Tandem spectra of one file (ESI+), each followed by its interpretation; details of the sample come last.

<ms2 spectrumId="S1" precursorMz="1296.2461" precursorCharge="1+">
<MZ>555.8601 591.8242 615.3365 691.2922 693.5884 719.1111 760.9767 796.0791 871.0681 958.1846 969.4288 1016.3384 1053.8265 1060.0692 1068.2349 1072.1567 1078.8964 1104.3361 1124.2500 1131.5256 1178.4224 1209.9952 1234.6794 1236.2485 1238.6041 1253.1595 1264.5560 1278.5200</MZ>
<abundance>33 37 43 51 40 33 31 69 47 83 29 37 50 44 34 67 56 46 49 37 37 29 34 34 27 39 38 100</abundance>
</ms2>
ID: Best ion formula, uncertain: C84H163N2O6+. This ion alone may not settle the call. Some main peaks are unassigned, so the spectrum may be mixed. Retention time: 64.3 min.

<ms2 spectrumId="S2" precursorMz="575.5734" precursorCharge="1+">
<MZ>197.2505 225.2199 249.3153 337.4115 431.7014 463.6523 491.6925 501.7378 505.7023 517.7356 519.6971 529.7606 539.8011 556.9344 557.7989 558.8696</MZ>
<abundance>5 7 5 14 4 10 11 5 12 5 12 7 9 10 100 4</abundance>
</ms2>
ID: Composition C39H75O2+; not identified further. This ion alone may not settle the call. Some main peaks are unassigned, so the spectrum may be mixed. Retention time: 64.4 min.

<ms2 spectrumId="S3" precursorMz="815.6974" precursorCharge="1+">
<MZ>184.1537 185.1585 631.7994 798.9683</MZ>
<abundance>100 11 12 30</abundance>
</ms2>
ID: Best ion formula, uncertain: C47H96N2O6P+. Some main peaks are unassigned, so the spectrum may be mixed. Retention time: 64.3 min.

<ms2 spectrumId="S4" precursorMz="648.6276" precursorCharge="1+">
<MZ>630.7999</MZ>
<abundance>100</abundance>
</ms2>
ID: Best ion formula, uncertain: C42H82NO3+. Some main peaks are unassigned, so the spectrum may be mixed. Retention time: 64.2 min.

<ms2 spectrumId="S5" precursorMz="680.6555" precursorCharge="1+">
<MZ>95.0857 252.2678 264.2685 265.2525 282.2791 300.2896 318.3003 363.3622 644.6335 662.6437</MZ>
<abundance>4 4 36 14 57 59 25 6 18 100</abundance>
<label>"C7H11+" "C17H34N+" "C18H34N+" "C18H33O+" "C18H36NO+" "C18H38NO2+" "C18H40NO3+" "C25H47O+" "C43H82NO2+ (2 H2O lost)" "C43H84NO3+ (H2O lost)"</label>
</ms2>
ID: A weak lead: Cer 43:1;O3, C43H85NO4, [M+H]+. Retention time: 64.2 min.

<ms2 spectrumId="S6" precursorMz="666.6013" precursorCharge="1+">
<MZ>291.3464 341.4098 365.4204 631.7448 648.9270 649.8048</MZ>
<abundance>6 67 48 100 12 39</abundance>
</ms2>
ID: Composition C41H80NO5+; not identified further. This scan alone may not settle the call. Some main peaks are unassigned, so the spectrum may be mixed. Retention time: 64.3 min.

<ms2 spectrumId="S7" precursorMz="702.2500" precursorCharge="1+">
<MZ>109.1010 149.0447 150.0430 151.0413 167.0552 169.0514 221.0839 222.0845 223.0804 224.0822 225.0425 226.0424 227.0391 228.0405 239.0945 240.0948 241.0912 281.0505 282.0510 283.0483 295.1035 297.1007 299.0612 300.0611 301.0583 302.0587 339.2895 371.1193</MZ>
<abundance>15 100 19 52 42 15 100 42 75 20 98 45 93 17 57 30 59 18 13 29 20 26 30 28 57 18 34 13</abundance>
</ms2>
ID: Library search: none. No confident formula. Low-mass fragments fit 109.1010 C8H13+. Retention time: 64.1 min.

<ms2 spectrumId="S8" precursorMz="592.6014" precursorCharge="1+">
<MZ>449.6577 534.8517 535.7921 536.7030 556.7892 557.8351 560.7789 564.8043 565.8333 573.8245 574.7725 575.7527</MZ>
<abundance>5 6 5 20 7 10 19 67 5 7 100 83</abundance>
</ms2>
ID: Composition C39H78NO2+; not identified further. This scan alone may not settle the call. Retention time: 64.4 min.

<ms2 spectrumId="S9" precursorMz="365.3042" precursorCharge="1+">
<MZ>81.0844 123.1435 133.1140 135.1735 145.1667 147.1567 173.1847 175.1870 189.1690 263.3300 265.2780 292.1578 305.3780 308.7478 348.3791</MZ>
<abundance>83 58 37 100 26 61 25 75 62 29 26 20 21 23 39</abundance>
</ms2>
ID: Composition C23H41O3+; not identified further. This scan alone may not settle the call. Some main peaks are unassigned, so the spectrum may be mixed. Retention time: 64.4 min.

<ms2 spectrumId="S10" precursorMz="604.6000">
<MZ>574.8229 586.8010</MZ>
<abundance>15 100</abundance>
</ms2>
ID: Composition C40H78NO2+; not identified further. This scan alone may not settle the call. Some main peaks are unassigned, so the spectrum may be mixed. Retention time: 64.2 min.

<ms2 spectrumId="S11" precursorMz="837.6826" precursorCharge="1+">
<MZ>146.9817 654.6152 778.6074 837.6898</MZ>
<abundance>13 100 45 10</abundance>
<label>"C2H5NaO4P+" "" "C44H86NNaO6P+ (C3H9N lost)" "precursor"</label>
</ms2>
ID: Probably SM 42:1;O2, C47H95N2O6P, as [M+Na]+. Retention time: 64.4 min.

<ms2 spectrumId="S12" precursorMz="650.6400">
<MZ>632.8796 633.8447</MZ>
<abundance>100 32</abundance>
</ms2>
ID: Composition C42H84NO3+; not identified further. This scan alone may not settle the call. Some main peaks are unassigned, so the spectrum may be mixed. Retention time: 64.2 min.

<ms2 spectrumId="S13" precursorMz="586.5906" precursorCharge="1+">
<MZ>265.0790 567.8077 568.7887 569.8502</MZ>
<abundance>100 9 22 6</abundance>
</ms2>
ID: Best ion formula, uncertain: C40H76NO+. This ion alone may not settle the call. Retention time: 64.3 min.

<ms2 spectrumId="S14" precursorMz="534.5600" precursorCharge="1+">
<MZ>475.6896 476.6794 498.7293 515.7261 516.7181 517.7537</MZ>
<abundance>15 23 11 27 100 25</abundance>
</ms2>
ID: Composition C36H72NO+; not identified further. This scan alone may not settle the call. Retention time: 64.5 min.

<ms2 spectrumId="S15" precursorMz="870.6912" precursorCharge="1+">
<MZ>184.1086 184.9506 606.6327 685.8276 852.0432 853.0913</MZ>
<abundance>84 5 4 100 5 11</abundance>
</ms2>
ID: Best ion formula, uncertain: C50H97NO8P+. This scan alone may not settle the call. Retention time: 64.6 min.

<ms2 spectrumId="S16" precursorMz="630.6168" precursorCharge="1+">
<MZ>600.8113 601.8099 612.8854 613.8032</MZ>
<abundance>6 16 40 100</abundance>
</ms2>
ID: Composition C42H80NO2+; not identified further. This scan alone may not settle the call. Some main peaks are unassigned, so the spectrum may be mixed. Retention time: 64.2 min.

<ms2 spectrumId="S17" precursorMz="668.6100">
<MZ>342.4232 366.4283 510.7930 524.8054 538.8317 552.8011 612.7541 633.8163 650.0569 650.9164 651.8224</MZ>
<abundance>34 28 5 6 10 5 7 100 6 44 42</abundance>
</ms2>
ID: Best ion formula, uncertain: C41H80NO5+. What was isolated is the M+2 isotope of that ion. Retention time: 64.4 min.

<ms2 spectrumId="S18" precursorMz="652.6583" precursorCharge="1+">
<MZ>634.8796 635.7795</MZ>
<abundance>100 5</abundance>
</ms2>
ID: Composition C42H86NO3+; not identified further. This scan alone may not settle the call. Some main peaks are unassigned, so the spectrum may be mixed. Retention time: 64.6 min.

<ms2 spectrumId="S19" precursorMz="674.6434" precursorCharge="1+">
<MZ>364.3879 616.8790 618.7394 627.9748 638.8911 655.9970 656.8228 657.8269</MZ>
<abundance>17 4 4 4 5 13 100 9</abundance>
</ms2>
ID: Best ion formula, uncertain: C44H84NO3+. This scan alone may not settle the call. Retention time: 64.6 min.

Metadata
Organism or sample type: Homo sapiens
Acquired on: LTQ Orbitrap Velos
Material: primary human airway epithelial cells
Time: 12 h
Treatment: mock infection
Method: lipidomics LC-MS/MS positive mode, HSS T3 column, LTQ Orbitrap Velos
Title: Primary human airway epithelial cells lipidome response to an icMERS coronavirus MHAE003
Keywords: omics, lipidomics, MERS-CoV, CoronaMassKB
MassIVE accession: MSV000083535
